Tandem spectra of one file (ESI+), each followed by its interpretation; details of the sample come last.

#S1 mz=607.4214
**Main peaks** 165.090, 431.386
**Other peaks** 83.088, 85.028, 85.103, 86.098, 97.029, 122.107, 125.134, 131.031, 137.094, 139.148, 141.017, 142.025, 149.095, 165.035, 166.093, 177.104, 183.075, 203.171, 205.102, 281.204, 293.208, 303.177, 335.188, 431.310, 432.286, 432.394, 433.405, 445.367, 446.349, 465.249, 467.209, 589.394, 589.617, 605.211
Peaks explained: 431.386 C29H51O2+, 165.090 C10H13O2+. Likely formula C35H58O8 ([M+H]+, ion C35H59O8+). Class: Prenol lipids. Confidence 0.79. RT 6.9 min.
Chance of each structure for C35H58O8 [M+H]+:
  Cc1c(C)c2c(c(C)c1OC1OC(C(=O)O)C(O)C(O)C1O)CCC(C)(CCCC(C)CCCC(C)CCCC(C)C)O2 (in silico) 0.20
  something else 0.80

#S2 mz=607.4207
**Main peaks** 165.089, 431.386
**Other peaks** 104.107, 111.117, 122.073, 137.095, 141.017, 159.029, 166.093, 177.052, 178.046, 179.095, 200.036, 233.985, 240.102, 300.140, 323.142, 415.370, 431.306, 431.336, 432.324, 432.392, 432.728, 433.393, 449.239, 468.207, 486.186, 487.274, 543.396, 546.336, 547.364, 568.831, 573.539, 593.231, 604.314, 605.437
Likely formula C35H58O8 ([M+H]+, ion C35H59O8+). Class: Prenol lipids. Confidence 0.79. RT 6.9 min.
Chance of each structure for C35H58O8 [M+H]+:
  Cc1c(C)c2c(c(C)c1OC1OC(C(=O)O)C(O)C(O)C1O)CCC(C)(CCCC(C)CCCC(C)CCCC(C)C)O2 (in silico) 0.20
  something else 0.80

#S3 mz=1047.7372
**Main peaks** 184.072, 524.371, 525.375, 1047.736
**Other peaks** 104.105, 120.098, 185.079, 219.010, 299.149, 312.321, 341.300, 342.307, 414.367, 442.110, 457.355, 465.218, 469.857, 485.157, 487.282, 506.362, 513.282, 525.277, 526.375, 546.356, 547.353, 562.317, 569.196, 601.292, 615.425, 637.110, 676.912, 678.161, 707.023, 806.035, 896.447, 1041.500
Fragments: 184.072 C5H15NO4P+, 104.105 C5H14NO+. Composition C52H109N2O14P2+; not identified further. Much of the strong signal is not assigned to this ion. RT 6.9 min.

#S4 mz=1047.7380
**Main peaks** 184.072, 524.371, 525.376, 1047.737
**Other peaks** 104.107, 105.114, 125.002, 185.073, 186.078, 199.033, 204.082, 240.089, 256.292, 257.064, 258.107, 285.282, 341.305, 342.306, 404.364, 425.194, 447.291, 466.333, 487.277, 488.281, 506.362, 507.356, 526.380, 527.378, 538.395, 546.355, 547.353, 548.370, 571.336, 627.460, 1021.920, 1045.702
Peaks explained: 184.072 C5H15NO4P+, 104.107 C5H14NO+. Composition C52H109N2O14P2+; not identified further. RT 7.0 min.

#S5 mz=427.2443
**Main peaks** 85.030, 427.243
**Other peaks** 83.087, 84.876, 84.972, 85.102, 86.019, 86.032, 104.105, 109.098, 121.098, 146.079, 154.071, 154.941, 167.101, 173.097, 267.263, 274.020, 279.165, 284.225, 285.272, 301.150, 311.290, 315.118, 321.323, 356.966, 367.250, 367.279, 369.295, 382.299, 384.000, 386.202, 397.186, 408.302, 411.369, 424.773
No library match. No formula scored well. Small ions: 146.079 C6H12NO3+, 104.105 C5H14NO+, 85.102 C6H13+. RT 7.0 min.

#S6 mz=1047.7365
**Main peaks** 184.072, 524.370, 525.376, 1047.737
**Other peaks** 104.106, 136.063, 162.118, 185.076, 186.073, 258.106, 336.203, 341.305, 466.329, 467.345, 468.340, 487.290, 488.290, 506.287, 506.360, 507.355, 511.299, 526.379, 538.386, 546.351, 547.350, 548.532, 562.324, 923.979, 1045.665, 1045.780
Fragment formulas: 184.072 C5H15NO4P+, 104.106 C5H14NO+. Composition C52H109N2O14P2+; not identified further. Much of the strong signal is not assigned to this ion. RT 7.0 min.

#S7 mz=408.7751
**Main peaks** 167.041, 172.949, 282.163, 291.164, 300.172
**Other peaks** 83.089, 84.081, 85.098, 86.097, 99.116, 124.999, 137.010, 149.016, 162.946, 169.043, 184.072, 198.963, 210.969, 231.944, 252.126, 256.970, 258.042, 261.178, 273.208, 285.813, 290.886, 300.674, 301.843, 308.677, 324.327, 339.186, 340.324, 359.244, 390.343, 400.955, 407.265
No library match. No formula scored well. Small ions: 99.116 C7H15+, 86.097 C5H12N+, 84.081 C5H10N+. Commonly read as 84.081 (lysine or pipecolate immonium), though other structures fit. RT 7.0 min.

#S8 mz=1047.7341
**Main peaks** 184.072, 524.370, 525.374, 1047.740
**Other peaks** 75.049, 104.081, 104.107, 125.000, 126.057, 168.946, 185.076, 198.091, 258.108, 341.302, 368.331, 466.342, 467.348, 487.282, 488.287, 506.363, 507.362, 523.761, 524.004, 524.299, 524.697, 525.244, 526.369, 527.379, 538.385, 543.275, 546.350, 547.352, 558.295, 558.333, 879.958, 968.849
Composition C52H109N2O14P2+; not identified further. Much of the strong signal is not assigned to this ion. RT 7.0 min.

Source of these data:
Species: Homo sapiens
Instrument: impact
Study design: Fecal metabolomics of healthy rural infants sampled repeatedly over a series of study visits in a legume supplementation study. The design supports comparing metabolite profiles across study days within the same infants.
Time: day 12
Extract: ethanol-water (9:1)
Method: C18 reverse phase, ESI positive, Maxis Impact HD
Material: feces
Clinical group: healthy
Title: Malawi Legume Study
Accession: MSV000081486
